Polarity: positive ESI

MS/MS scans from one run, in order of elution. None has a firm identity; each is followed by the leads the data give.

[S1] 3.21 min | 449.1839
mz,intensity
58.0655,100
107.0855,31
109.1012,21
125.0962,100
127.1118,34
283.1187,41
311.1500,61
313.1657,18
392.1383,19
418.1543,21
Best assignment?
By mass alone: 127.1118 C8H15O+, 125.0962 C8H13O+, 109.1012 C8H13+, 107.0855 C8H11+, 58.0655 C3H8N+.

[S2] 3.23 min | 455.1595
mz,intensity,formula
69.0701,9,C5H9+
109.1012,11,C8H13+
127.1119,10,C8H15O+
180.0809,11,C13H10N+
207.0918,100,C14H11N2+
208.0949,15,
223.0862,27,C14H11N2O+
235.0977,26,C14H11N4+
294.1021,13,
375.1120,11,C20H16ClN6+ (C2H8O3 lost)
Which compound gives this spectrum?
Ion C22H24ClN6O3+, likely [M+H]+ of C22H23ClN6O3; structure open. Class: Azoles.
Possible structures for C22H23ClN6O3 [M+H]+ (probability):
CC(O)CC(O)c1nc(Cl)c(CO)n1Cc1ccc(-c2ccccc2-c2nn[nH]n2)cc1 (in silico): 0.17
something else: 0.83

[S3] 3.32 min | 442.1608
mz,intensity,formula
69.0702,65,C5H9+
70.0735,6,
111.1169,18,
115.0755,51,C6H11O2+
116.0788,6,
180.0809,6,C13H10N+
192.0811,14,C14H10N+
207.0919,100,C14H11N2+
208.0954,36,
235.0977,14,C14H11N4+
What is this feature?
[M+H]+ of C23H19N7O3; a weak lead is Cc1nc(CO)nc2c1c(O)cc(=O)n2Cc1ccc(-c2ccccc2-c2nn[nH]n2)cc1 or something close to it.

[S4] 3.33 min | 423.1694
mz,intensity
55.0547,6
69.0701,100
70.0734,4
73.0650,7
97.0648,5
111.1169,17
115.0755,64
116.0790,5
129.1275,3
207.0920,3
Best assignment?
By mass alone: 115.0755 C6H11O2+, 111.1169 C8H15+, 73.0650 C4H9O+, 69.0701 C5H9+, 55.0547 C4H7+. Tentative formulas, best first: C19H27N4O5S+ (84% of fragment height).

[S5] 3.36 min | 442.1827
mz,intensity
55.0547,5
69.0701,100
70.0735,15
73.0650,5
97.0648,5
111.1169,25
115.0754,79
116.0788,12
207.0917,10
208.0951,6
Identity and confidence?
By mass alone: 115.0754 C6H11O2+, 111.1169 C8H15+, 73.0650 C4H9O+, 69.0701 C5H9+, 55.0547 C4H7+. Tentative formulas, best first: C20H32N3O4S2+ (79% of fragment height).

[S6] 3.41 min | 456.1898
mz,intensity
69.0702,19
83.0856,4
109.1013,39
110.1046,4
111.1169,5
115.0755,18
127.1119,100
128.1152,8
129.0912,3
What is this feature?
By mass alone: 127.1119 C8H15O+, 115.0755 C6H11O2+, 111.1169 C8H15+, 109.1013 C8H13+, 69.0702 C5H9+. Tentative formulas, best first: C18H34NO10S+ (89% of fragment height).

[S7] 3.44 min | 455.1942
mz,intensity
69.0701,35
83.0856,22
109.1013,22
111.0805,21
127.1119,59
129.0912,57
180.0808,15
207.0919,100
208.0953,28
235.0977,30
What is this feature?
By mass alone: 129.0912 C7H13O2+, 127.1119 C8H15O+, 111.0805 C7H11O+, 109.1013 C8H13+, 83.0856 C6H11+, 69.0701 C5H9+.

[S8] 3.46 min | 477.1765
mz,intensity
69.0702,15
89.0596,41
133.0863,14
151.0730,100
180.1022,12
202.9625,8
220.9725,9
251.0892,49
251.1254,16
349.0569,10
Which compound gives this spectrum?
By mass alone: 133.0863 C6H13O3+, 89.0596 C4H9O2+, 69.0702 C5H9+.

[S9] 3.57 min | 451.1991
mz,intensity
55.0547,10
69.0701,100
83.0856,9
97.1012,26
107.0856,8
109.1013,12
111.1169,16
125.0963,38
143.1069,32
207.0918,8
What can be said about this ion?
By mass alone: 143.1069 C8H15O2+, 125.0963 C8H13O+, 111.1169 C8H15+, 109.1013 C8H13+, 107.0856 C8H11+, 97.1012 C7H13+, 83.0856 C6H11+, 69.0701 C5H9+, 55.0547 C4H7+.

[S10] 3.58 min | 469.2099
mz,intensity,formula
55.0547,12,C4H7+
67.0546,11,C5H7+
69.0702,100,C5H9+
97.1012,32,C7H13+
109.1013,20,C8H13+
111.1169,27,C8H15+
125.0963,49,C8H13O+
127.1119,13,C8H15O+
143.1068,36,C8H15O2+
345.1443,77,
Best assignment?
Tentative composition C20H37O10S+. Another ion of the same compound would help confirm this.

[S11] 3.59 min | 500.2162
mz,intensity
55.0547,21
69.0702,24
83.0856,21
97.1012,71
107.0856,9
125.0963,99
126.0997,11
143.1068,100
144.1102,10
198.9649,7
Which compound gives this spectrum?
By mass alone: 143.1068 C8H15O2+, 125.0963 C8H13O+, 107.0856 C8H11+, 97.1012 C7H13+, 83.0856 C6H11+, 69.0702 C5H9+, 55.0547 C4H7+.

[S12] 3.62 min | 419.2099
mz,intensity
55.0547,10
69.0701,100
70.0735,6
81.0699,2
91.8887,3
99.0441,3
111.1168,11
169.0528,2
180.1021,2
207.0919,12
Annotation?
By mass alone: 111.1168 C8H15+, 69.0701 C5H9+, 55.0547 C4H7+.

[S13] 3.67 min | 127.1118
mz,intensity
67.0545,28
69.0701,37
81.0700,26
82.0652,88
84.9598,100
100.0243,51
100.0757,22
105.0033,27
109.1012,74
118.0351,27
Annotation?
Ion C8H15O+, likely [M+H]+ of C8H14O; structure open. Some main peaks are unassigned, so the spectrum may be mixed.

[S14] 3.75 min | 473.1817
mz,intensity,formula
55.0547,8,C4H7+
69.0701,100,C5H9+
70.0735,11,
109.1012,46,C8H13+
111.1168,32,C8H15+
127.1119,51,C8H15O+
167.1044,11,C8H16NaO2+
249.1095,65,C12H18NaO4+
329.0667,16,C12H18NaO7S+
347.0768,11,C12H20NaO8S+
Which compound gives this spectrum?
Ion C20H34NaO9S+, likely [M+Na]+ of C20H34O9S; structure open.

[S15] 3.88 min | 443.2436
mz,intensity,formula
67.0546,10,C5H7+
83.0857,8,C6H11+
95.0491,100,C6H7O+
96.0524,6,
99.0440,7,C5H7O2+
105.0700,7,C8H9+
126.0913,7,
180.1021,10,
375.2113,23,
376.2147,5,
What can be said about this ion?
Tentative composition C26H35O6+. This scan alone may not settle the call.

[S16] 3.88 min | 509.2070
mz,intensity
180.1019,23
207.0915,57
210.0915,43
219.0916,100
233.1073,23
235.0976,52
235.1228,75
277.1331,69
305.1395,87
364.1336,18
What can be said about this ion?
No confident match or formula.

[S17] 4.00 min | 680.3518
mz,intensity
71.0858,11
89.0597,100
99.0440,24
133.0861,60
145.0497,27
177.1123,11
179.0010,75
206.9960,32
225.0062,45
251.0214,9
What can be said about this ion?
By mass alone: 145.0497 C6H9O4+, 133.0861 C6H13O3+, 99.0440 C5H7O2+, 89.0597 C4H9O2+, 71.0858 C5H11+. Tentative formulas, best first: C32H55KN3O10+ (95% of fragment height).

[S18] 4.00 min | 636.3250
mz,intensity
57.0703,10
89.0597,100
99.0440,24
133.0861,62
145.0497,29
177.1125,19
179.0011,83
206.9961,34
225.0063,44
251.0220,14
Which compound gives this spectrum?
By mass alone: 145.0497 C6H9O4+, 133.0861 C6H13O3+, 99.0440 C5H7O2+, 89.0597 C4H9O2+, 57.0703 C4H9+.

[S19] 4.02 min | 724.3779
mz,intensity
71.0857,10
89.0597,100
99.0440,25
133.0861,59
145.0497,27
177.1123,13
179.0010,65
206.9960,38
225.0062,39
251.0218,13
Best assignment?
By mass alone: 145.0497 C6H9O4+, 133.0861 C6H13O3+, 99.0440 C5H7O2+, 89.0597 C4H9O2+, 71.0857 C5H11+. Tentative formulas, best first: C30H62NO16S+ (97% of fragment height).

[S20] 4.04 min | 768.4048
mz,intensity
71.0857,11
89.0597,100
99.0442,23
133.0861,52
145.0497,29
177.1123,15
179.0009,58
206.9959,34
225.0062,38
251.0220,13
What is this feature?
By mass alone: 145.0497 C6H9O4+, 133.0861 C6H13O3+, 99.0442 C5H7O2+, 89.0597 C4H9O2+, 71.0857 C5H11+.

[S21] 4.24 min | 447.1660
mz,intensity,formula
71.0859,4,C5H11+
95.0854,4,
97.0649,3,
137.0575,100,C6H10NaO2+
138.0610,7,
149.0598,11,C9H9O2+
155.0681,9,C6H12NaO3+
202.9624,7,C4H4NaO6S+
220.9729,5,C4H6NaO7S+
237.0732,22,
Best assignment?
Ion C18H32NaO9S+, likely [M+Na]+ of C18H32O9S; structure open. Another ion of the same compound would help confirm this.

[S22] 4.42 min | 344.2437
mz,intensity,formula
89.0597,22,
95.0855,33,C7H11+
121.1014,39,C9H13+
135.1169,21,C10H15+
263.2001,26,C17H27O2+ (CH7NO3 lost)
273.1849,58,C18H25O2+ (H9NO3 lost)
274.1885,22,
285.1956,76,
291.1954,100,C18H27O3+ (2 H2O + NH3 lost)
309.2060,28,C18H29O4+ (H2O + NH3 lost)
Identity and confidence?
Ion C18H34NO5+, likely [M+NH4]+ of C18H30O5; structure open.

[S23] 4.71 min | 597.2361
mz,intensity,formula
91.8884,12,
180.1020,100,C10H14NO2+
181.1053,18,
214.2408,7,
250.2229,7,
339.6664,7,
483.9707,8,
491.7033,8,
519.4999,8,
550.1607,7,
Which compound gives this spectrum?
[M+Na]+ of C33H35FN2O6, probably para-Hydroxyatorvastatin, CC(C)c1c(C(=O)Nc2ccc(O)cc2)c(-c2ccccc2)c(-c2ccc(F)cc2)n1CCC(O)CC(O)CC(=O)O. Class: Pyrroles. Another ion of the same compound would help confirm this.

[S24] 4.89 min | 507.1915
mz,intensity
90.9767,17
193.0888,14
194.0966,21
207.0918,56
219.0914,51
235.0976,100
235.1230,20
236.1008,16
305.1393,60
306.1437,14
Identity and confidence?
Unknown.

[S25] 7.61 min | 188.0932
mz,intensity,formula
66.0342,25,C4H4N+
67.0294,37,C3H3N2+
106.0401,11,C5H4N3+ (C4H6N2 lost)
106.0526,26,C6H6N2+•
107.0604,91,C6H7N2+ (C3H3N3 lost)
147.0667,34,C7H7N4+ (C2H3N lost)
147.0793,29,C8H9N3+•
148.0871,100,C8H10N3+ (CN2 lost)
149.0823,54,C7H9N4+ (C2HN lost)
188.0935,19,C9H10N5+ (precursor)
Annotation?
Tentative composition C9H10N5+. The call may need more than this one scan.

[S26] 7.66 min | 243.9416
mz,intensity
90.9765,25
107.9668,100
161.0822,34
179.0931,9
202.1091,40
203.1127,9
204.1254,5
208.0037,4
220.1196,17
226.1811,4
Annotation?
Probably not a sample metabolite as such: salt cluster ion, C2H2NO7Na4+.

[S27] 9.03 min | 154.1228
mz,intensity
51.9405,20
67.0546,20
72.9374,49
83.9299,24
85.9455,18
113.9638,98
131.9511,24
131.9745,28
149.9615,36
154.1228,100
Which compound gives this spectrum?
Tentative composition C9H16NO+. This scan alone may not settle the call. Some main peaks are unassigned, so the spectrum may be mixed.
